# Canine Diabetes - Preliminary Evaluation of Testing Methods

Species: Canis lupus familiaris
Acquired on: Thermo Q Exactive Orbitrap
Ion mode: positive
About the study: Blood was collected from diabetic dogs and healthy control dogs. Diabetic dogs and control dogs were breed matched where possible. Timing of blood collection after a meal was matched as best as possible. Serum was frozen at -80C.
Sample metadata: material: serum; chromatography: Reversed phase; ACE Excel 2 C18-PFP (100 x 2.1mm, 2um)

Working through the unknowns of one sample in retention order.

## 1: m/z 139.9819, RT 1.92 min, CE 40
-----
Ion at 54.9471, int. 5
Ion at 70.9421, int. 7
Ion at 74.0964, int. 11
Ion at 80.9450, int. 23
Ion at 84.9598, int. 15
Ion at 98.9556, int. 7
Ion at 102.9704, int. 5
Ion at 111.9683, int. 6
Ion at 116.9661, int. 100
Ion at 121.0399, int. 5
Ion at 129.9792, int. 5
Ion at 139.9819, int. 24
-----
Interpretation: Likely inorganic or metal-containing ion. (p = 0.80) The spectrum may be mixed.

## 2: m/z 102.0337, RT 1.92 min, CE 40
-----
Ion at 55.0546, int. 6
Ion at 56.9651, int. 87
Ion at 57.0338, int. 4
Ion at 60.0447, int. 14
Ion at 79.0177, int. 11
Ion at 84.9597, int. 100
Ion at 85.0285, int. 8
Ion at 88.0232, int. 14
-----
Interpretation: Unassigned. The spectrum may be mixed.

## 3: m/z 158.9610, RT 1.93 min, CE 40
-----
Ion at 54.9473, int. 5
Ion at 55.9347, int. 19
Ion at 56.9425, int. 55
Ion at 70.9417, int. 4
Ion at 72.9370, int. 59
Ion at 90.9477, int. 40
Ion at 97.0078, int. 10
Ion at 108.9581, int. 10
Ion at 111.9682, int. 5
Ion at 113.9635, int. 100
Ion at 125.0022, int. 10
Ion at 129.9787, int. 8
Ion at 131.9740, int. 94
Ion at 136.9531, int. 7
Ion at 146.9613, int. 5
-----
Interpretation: Likely inorganic or metal-containing ion. (p = 0.80)

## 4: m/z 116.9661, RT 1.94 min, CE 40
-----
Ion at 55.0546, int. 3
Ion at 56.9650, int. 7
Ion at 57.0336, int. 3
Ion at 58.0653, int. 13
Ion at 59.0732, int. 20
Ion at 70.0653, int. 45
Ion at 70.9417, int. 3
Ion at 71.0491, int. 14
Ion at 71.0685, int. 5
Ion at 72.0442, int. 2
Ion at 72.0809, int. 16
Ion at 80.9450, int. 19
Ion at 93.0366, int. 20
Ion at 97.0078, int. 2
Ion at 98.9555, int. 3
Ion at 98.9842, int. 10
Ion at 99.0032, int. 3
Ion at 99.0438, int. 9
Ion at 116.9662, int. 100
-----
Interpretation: Neutral losses: 2 H2O to 80.9450. The spectrum may be mixed.

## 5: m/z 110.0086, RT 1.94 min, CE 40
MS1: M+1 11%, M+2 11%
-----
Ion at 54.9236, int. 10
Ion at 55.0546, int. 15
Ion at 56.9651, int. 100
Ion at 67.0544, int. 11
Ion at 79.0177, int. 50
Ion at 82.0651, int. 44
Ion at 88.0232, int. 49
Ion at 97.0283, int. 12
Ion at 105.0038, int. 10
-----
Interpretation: Unassigned.

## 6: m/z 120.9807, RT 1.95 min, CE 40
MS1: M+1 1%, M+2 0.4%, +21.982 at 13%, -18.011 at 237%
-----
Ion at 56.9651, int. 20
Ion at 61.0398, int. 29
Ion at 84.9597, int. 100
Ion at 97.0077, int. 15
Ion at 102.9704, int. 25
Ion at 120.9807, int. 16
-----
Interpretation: Likely inorganic or metal-containing ion. (p = 0.80)

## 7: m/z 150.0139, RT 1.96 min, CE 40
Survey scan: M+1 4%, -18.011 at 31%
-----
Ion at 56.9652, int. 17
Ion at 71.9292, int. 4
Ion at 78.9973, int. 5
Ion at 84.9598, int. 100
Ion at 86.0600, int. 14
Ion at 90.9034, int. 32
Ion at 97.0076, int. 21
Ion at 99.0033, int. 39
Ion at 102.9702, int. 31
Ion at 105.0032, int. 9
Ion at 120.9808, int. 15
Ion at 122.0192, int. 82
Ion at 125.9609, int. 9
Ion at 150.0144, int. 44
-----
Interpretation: Likely inorganic or metal-containing ion. (p = 0.80)

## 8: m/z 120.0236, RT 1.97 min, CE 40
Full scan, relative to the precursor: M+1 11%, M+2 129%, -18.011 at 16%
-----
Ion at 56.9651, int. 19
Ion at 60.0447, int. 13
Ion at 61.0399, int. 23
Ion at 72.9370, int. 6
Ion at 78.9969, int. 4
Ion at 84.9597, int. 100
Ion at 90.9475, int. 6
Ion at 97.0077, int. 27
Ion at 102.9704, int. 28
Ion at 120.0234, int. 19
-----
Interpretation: Likely inorganic or metal-containing ion. (p = 0.80)

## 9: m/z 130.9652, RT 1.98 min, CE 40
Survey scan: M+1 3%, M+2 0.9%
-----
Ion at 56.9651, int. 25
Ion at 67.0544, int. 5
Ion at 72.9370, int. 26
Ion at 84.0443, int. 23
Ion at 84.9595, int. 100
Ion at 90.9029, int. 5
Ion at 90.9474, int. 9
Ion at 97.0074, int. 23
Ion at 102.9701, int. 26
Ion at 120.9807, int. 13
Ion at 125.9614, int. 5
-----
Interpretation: Likely inorganic or metal-containing ion. (p = 0.80)

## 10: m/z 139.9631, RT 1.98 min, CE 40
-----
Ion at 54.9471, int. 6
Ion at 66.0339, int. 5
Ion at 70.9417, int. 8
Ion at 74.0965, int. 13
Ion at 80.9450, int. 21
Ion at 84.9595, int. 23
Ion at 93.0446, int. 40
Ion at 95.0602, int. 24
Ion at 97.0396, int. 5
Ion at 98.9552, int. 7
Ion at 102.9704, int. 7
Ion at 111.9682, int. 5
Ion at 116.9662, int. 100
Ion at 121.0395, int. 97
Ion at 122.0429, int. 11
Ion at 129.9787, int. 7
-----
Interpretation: Likely inorganic or metal-containing ion. This scan alone may not settle the call. (p = 0.78) The spectrum may be mixed.

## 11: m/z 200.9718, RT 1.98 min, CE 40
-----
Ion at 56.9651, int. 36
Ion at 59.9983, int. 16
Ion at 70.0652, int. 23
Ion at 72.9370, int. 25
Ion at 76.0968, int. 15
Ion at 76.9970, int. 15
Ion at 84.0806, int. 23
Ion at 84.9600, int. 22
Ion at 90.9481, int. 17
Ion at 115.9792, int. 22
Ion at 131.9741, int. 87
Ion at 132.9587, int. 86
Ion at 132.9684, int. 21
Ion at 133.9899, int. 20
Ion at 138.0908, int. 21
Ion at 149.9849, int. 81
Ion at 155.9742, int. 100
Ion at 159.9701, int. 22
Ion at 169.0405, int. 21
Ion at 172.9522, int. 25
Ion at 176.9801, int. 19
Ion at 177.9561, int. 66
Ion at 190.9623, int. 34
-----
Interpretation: Likely inorganic or metal-containing ion. (p = 0.80) The spectrum may be mixed.

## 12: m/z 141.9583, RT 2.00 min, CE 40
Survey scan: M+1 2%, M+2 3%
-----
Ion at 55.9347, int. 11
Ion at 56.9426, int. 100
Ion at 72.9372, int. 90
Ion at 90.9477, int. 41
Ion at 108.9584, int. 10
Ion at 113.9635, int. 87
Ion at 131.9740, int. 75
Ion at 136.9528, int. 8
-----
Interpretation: Likely inorganic or metal-containing ion. (p = 0.80)

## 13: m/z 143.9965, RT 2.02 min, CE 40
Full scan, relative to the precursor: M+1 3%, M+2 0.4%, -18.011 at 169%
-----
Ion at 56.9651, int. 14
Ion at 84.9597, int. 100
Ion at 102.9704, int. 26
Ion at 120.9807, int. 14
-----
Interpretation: Likely inorganic or metal-containing ion. (p = 0.80)

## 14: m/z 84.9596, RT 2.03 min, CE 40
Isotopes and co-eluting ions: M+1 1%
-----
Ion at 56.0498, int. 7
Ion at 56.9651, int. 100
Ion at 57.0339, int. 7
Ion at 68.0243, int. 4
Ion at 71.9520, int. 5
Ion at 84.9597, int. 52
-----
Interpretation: Likely inorganic or metal-containing ion. (p = 0.80)

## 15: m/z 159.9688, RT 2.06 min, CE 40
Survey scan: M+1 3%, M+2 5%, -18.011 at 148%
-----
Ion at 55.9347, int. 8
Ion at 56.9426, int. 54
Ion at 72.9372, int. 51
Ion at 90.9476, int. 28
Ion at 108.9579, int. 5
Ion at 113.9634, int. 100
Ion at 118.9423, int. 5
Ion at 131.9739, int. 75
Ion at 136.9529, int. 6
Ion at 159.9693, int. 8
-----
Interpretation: Likely inorganic or metal-containing ion. (p = 0.80)

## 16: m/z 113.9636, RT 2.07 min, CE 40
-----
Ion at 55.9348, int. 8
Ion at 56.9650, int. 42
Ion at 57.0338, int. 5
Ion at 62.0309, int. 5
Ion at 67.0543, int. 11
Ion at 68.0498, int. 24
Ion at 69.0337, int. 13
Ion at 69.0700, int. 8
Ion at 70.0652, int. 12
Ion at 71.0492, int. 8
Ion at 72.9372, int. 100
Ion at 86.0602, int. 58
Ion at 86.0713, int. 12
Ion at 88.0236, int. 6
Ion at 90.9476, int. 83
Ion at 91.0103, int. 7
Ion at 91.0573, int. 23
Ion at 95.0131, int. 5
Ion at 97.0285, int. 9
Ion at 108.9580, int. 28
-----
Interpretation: Reads as iron adduct ion (FeC2H4NO+). (p = 0.97) The spectrum may be mixed.

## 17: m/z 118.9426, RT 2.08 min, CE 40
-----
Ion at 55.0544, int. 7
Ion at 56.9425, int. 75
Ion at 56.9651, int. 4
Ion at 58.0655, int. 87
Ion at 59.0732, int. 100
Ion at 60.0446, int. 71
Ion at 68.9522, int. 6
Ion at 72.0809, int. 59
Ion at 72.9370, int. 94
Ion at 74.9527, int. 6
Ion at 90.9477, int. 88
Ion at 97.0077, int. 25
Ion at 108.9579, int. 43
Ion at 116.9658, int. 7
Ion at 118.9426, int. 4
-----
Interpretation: Reads as iron adduct ion (FeCH3O3+). (p = 0.97)

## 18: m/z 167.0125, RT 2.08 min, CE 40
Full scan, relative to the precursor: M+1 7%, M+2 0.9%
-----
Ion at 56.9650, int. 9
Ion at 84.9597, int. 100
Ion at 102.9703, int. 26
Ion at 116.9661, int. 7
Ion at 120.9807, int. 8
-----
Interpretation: Reads as calcium adduct ion (CaC5H7N2O2+). (p = 0.75)

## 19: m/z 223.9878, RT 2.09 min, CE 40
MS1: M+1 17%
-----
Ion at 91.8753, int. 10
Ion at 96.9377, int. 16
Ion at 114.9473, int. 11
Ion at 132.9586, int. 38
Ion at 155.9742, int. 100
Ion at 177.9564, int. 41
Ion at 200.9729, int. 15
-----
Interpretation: Likely inorganic or metal-containing ion. (p = 0.80)
